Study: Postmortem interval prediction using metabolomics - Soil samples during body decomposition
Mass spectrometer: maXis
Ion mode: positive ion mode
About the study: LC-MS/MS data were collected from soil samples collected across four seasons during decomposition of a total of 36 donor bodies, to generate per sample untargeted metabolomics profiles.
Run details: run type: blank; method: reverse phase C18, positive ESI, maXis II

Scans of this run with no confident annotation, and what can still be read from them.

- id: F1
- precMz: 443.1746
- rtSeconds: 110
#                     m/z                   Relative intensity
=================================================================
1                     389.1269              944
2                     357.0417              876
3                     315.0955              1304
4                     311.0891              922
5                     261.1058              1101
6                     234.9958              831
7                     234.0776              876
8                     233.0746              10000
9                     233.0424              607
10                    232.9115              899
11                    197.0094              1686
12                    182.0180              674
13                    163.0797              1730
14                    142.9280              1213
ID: Candidate ion formulas, none certain: C22H27N4O4S+ 0.12.

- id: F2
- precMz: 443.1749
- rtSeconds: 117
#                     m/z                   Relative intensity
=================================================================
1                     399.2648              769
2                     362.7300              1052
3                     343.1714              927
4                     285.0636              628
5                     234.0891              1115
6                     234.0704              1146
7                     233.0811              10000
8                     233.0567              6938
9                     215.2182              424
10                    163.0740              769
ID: Candidate ion formulas, none certain: C22H27N4O4S+ 0.12.

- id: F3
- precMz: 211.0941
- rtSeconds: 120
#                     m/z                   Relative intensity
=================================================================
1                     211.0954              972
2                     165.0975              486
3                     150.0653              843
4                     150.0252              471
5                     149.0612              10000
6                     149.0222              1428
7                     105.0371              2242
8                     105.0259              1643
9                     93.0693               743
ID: [M+H]+ of C11H14O4, probably 2-(2-Hydroxyethoxy)ethyl benzoate, O=C(OCCOCCO)c1ccccc1. Class: Benzene and substituted derivatives.
Peak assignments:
  93.0693: C7H9+
  149.0222: C8H5O3+
  149.0612: C9H9O2+
  211.0954: C11H15O4+ (precursor)
Structure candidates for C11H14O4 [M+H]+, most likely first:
  2-(2-Hydroxyethoxy)ethyl benzoate, O=C(OCCOCCO)c1ccccc1: 0.73
  none of these: 0.27

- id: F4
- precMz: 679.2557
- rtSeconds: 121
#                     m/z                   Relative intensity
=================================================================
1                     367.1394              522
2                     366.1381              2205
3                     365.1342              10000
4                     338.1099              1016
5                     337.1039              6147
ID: Candidate ion formulas, none certain: C33H43O15+ 0.47.

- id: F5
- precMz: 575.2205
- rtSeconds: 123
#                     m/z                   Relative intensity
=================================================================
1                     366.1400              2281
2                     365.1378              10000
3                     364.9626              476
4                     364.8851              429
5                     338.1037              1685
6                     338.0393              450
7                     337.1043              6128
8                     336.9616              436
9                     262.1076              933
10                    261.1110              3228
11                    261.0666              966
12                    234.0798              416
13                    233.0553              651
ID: Likely formula C31H36O9 ([M+Na]+, ion C31H36NaO9+).
Peak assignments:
  233.0553: C14H10NaO2+

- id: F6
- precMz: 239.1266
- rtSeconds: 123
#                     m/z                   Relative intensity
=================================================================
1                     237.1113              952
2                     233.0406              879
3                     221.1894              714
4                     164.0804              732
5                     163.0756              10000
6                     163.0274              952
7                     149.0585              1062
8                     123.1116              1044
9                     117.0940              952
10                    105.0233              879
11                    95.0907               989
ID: Likely formula C13H18O4 ([M+H]+, ion C13H19O4+). A better scan would help confirm this.
Peak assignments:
  149.0585: C9H9O2+
  163.0756: C10H11O2+
Structure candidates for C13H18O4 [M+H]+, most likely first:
  1-(2-hydroxypropoxy)propan-2-yl benzoate, CC(O)COCC(C)OC(=O)c1ccccc1: 0.30
  3-(3-hydroxypropoxy)propyl benzoate, O=C(OCCCOCCCO)c1ccccc1: 0.11
  2-(2-hydroxypropoxy)propyl benzoate, CC(O)COC(C)COC(=O)c1ccccc1: 0.05
  1-(1-hydroxypropan-2-yloxy)propan-2-yl benzoate, CC(CO)OCC(C)OC(=O)c1ccccc1: 0.05
  2-(1-hydroxypropan-2-yloxy)propyl benzoate, CC(CO)OC(C)COC(=O)c1ccccc1: 0.03
  none of these: 0.46

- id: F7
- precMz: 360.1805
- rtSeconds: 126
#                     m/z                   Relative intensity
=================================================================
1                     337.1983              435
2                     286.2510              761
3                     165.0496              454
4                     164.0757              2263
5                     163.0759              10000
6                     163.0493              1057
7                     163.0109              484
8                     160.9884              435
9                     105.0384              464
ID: Likely Di(propylene glycol) dibenzoate, CC(COCC(C)OC(=O)c1ccccc1)OC(=O)c1ccccc1 or a close isomer (C20H22O5, [M+NH4]+). A better scan would help confirm this.
Peak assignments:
  163.0759: C10H11O2+
Structure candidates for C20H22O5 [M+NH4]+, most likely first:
  Di(propylene glycol) dibenzoate, CC(COCC(C)OC(=O)c1ccccc1)OC(=O)c1ccccc1: 0.46
  2-(2-benzoyloxypropoxy)propyl benzoate, CC(COC(=O)c1ccccc1)OCC(C)OC(=O)c1ccccc1: 0.19
  2-(1-benzoyloxypropan-2-yloxy)propyl benzoate, CC(COC(=O)c1ccccc1)OC(C)COC(=O)c1ccccc1: 0.09
  3-(3-benzoyloxypropoxy)propyl benzoate, O=C(OCCCOCCCOC(=O)c1ccccc1)c1ccccc1: 0.08
  none of these: 0.18

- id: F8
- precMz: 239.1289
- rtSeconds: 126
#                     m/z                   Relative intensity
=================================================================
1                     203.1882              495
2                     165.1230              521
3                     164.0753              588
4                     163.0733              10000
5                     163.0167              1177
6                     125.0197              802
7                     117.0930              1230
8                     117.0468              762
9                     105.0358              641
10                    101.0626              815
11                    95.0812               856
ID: Best ion formula, uncertain: C13H19O4+. A better scan would help confirm this. Some main peaks are unassigned, so the spectrum may be mixed.

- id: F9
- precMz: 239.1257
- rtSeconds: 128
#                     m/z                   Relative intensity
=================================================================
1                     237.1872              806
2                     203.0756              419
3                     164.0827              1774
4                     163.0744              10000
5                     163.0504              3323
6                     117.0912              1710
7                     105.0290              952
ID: Likely formula C13H18O4 ([M+H]+, ion C13H19O4+). Class: Benzene and substituted derivatives. A better scan would help confirm this.
Peak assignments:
  117.0912: C6H13O2+
  163.0744: C10H11O2+
Structure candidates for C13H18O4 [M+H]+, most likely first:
  1-(2-hydroxypropoxy)propan-2-yl benzoate, CC(O)COCC(C)OC(=O)c1ccccc1: 0.29
  3-(3-hydroxypropoxy)propyl benzoate, O=C(OCCCOCCCO)c1ccccc1: 0.10
  2-(2-hydroxypropoxy)propyl benzoate, CC(O)COC(C)COC(=O)c1ccccc1: 0.05
  1-(1-hydroxypropan-2-yloxy)propan-2-yl benzoate, CC(CO)OCC(C)OC(=O)c1ccccc1: 0.05
  2-(1-hydroxypropan-2-yloxy)propyl benzoate, CC(CO)OC(C)COC(=O)c1ccccc1: 0.03
  none of these: 0.48

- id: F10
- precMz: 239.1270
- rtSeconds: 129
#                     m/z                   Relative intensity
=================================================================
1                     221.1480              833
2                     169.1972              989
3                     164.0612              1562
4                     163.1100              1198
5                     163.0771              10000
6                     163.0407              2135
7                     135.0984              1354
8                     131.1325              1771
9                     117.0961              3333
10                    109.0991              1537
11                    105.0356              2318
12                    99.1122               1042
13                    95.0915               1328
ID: Composition C13H19O4+; not identified further. A better scan would help confirm this.

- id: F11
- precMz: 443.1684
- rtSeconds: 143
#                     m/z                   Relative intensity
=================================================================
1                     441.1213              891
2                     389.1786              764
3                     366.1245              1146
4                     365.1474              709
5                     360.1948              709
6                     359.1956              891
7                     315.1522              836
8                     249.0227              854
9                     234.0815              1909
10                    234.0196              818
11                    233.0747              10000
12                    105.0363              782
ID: Best ion formula, uncertain: C22H28NaO8+. Another ion of the same compound would help confirm this. Some main peaks are unassigned, so the spectrum may be mixed.

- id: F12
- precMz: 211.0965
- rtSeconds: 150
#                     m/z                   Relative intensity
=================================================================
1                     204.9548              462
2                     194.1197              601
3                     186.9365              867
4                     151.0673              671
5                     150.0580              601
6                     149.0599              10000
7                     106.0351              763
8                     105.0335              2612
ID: [M+H]+ of C11H14O4, probably 2-(2-Hydroxyethoxy)ethyl benzoate, O=C(OCCOCCO)c1ccccc1. Class: Benzene and substituted derivatives. A better scan would help confirm this.
Peak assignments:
  105.0335: C7H5O+ benzoyl
  149.0599: C9H9O2+
Structure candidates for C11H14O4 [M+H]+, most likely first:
  2-(2-Hydroxyethoxy)ethyl benzoate, O=C(OCCOCCO)c1ccccc1: 0.77
  none of these: 0.23

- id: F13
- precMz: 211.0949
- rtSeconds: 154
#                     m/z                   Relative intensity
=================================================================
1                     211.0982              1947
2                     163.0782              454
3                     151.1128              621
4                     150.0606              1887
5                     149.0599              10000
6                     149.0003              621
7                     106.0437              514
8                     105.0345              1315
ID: [M+H]+ of C11H14O4, probably 2-(2-Hydroxyethoxy)ethyl benzoate, O=C(OCCOCCO)c1ccccc1. Class: Benzene and substituted derivatives.
Peak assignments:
  105.0345: C7H5O+ benzoyl
  149.0599: C9H9O2+
  211.0982: C11H15O4+ (precursor)
Structure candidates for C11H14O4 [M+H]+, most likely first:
  2-(2-Hydroxyethoxy)ethyl benzoate, O=C(OCCOCCO)c1ccccc1: 0.74
  none of these: 0.26

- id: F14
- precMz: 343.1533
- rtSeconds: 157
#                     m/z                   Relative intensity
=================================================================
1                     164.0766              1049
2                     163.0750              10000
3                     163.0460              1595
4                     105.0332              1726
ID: Tentatively Di(propylene glycol) dibenzoate, CC(COCC(C)OC(=O)c1ccccc1)OC(=O)c1ccccc1 (C20H22O5, [M+H]+). A better scan would help confirm this.
Peak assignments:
  105.0332: C7H5O+
  163.0750: C10H11O2+
Structure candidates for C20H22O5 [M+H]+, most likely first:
  Di(propylene glycol) dibenzoate, CC(COCC(C)OC(=O)c1ccccc1)OC(=O)c1ccccc1: 0.56
  2-(2-benzoyloxypropoxy)propyl benzoate, CC(COC(=O)c1ccccc1)OCC(C)OC(=O)c1ccccc1: 0.04
  none of these: 0.40

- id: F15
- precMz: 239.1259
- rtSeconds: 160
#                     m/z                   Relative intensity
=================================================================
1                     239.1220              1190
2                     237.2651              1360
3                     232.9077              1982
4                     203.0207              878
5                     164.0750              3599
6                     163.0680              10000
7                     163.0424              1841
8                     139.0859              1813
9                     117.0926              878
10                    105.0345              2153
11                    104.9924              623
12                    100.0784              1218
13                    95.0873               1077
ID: Composition C13H19O4+; not identified further. A better scan would help confirm this. Some main peaks are unassigned, so the spectrum may be mixed.

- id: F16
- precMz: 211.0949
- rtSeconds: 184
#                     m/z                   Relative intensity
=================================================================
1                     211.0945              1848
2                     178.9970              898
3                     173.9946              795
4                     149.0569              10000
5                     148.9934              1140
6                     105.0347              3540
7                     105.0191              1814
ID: Best ion formula, uncertain: C11H15O4+. Some main peaks are unassigned, so the spectrum may be mixed.

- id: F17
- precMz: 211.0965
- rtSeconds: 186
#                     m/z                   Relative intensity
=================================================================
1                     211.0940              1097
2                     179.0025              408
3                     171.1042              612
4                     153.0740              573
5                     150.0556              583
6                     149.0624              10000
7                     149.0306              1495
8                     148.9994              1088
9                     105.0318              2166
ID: Composition C11H15O4+; not identified further. A better scan would help confirm this. Some main peaks are unassigned, so the spectrum may be mixed.

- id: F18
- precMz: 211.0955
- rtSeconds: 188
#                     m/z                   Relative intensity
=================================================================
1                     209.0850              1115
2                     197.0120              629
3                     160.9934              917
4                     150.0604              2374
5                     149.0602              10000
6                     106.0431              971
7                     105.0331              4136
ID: [M+H]+ of C11H14O4, probably 2-(2-Hydroxyethoxy)ethyl benzoate, O=C(OCCOCCO)c1ccccc1. Class: Benzene and substituted derivatives.
Peak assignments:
  105.0331: C7H5O+ benzoyl
  149.0602: C9H9O2+
Structure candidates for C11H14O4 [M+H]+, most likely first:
  2-(2-Hydroxyethoxy)ethyl benzoate, O=C(OCCOCCO)c1ccccc1: 0.74
  none of these: 0.26

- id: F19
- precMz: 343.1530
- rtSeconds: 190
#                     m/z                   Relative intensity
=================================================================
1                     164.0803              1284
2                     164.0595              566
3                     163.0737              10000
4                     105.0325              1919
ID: Tentatively Di(propylene glycol) dibenzoate, CC(COCC(C)OC(=O)c1ccccc1)OC(=O)c1ccccc1 (C20H22O5, [M+H]+). A better scan would help confirm this.
Peak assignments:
  105.0325: C7H5O+
  163.0737: C10H11O2+
Structure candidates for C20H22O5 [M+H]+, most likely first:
  Di(propylene glycol) dibenzoate, CC(COCC(C)OC(=O)c1ccccc1)OC(=O)c1ccccc1: 0.59
  2-(2-benzoyloxypropoxy)propyl benzoate, CC(COC(=O)c1ccccc1)OCC(C)OC(=O)c1ccccc1: 0.07
  3-(3-benzoyloxypropoxy)propyl benzoate, O=C(OCCCOCCCOC(=O)c1ccccc1)c1ccccc1: 0.06
  none of these: 0.28

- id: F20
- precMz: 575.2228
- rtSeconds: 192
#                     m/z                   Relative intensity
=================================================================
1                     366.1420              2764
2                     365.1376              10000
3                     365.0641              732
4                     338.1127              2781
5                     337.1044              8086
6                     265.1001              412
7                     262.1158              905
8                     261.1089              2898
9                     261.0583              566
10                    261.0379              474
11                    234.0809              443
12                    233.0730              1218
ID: Likely formula C31H36O9 ([M+Na]+, ion C31H36NaO9+).
Peak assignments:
  261.1089: C13H18NaO4+

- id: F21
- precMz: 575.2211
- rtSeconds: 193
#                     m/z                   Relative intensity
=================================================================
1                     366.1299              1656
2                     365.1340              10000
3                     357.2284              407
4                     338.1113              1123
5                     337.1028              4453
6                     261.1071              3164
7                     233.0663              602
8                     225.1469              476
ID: Likely formula C31H36O9 ([M+Na]+, ion C31H36NaO9+).
Peak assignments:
  233.0663: C9H13O7+
  261.1071: C13H18NaO4+
  337.1028: C18H18NaO5+

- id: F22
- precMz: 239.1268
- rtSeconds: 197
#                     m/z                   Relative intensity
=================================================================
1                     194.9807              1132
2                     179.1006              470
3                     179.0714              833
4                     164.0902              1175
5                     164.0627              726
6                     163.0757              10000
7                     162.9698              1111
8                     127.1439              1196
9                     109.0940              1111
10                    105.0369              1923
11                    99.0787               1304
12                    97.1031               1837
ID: Likely formula C13H18O4 ([M+H]+, ion C13H19O4+). Class: Benzene and substituted derivatives. A better scan would help confirm this.
Peak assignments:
  99.0787: C6H11O+
  163.0757: C10H11O2+
  179.0714: C10H11O3+
Structure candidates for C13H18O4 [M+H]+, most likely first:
  1-(2-hydroxypropoxy)propan-2-yl benzoate, CC(O)COCC(C)OC(=O)c1ccccc1: 0.30
  3-(3-hydroxypropoxy)propyl benzoate, O=C(OCCCOCCCO)c1ccccc1: 0.11
  2-(2-hydroxypropoxy)propyl benzoate, CC(O)COC(C)COC(=O)c1ccccc1: 0.05
  1-(1-hydroxypropan-2-yloxy)propan-2-yl benzoate, CC(CO)OCC(C)OC(=O)c1ccccc1: 0.05
  2-(1-hydroxypropan-2-yloxy)propyl benzoate, CC(CO)OC(C)COC(=O)c1ccccc1: 0.03
  none of these: 0.46

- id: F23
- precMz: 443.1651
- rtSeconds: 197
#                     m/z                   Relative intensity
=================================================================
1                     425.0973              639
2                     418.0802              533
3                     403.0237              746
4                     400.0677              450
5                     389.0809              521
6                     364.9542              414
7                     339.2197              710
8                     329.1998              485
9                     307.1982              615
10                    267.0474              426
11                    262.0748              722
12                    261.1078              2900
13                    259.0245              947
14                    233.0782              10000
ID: Composition C22H28NaO8+; not identified further. A better scan would help confirm this.
Peak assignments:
  259.0245: C13H7O6+
  261.1078: C13H18NaO4+

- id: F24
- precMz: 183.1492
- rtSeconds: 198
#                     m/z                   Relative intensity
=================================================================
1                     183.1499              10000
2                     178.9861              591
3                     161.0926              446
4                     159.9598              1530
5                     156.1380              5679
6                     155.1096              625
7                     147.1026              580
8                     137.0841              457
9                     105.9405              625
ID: Likely formula C10H18N2O ([M+H]+, ion C10H19N2O+). A better scan would help confirm this.
Peak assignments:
  156.1380: C9H18NO+
  183.1499: C10H19N2O+ (precursor)

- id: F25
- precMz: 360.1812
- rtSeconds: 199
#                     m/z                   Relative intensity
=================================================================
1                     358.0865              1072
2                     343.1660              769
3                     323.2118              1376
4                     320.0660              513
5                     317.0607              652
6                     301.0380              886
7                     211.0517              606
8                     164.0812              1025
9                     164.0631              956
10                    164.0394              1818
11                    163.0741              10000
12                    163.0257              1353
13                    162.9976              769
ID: Best ion formula, uncertain: C20H26NO5+. A better scan would help confirm this.
Peak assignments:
  163.0741: C10H11O2+
Structure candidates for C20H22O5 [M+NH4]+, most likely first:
  Di(propylene glycol) dibenzoate, CC(COCC(C)OC(=O)c1ccccc1)OC(=O)c1ccccc1: 0.11
  none of these: 0.89

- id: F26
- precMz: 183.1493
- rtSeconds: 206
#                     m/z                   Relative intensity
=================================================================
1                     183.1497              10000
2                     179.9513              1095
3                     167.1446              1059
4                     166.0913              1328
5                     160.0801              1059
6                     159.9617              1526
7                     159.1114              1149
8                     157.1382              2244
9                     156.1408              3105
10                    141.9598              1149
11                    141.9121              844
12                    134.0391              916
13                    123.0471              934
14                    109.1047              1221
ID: Composition C10H19N2O+; not identified further. A better scan would help confirm this. Some main peaks are unassigned, so the spectrum may be mixed.

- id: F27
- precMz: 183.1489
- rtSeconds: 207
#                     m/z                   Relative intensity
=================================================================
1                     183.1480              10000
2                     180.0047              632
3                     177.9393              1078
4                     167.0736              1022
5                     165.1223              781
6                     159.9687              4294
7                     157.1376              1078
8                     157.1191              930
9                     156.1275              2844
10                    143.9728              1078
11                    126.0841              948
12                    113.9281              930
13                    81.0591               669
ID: Best ion formula, uncertain: C10H19N2O+. A better scan would help confirm this.

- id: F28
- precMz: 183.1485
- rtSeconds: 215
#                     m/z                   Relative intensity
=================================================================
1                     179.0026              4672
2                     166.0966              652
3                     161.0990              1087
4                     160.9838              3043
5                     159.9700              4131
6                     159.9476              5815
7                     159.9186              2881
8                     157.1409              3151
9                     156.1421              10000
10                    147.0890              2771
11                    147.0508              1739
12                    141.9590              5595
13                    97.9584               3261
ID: Best ion formula, uncertain: C10H19N2O+. A better scan would help confirm this. Some main peaks are unassigned, so the spectrum may be mixed.

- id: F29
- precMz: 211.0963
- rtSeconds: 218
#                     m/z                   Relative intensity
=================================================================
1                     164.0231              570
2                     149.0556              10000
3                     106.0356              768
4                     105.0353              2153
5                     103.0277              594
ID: Best ion formula, uncertain: C11H15O4+. Some main peaks are unassigned, so the spectrum may be mixed.
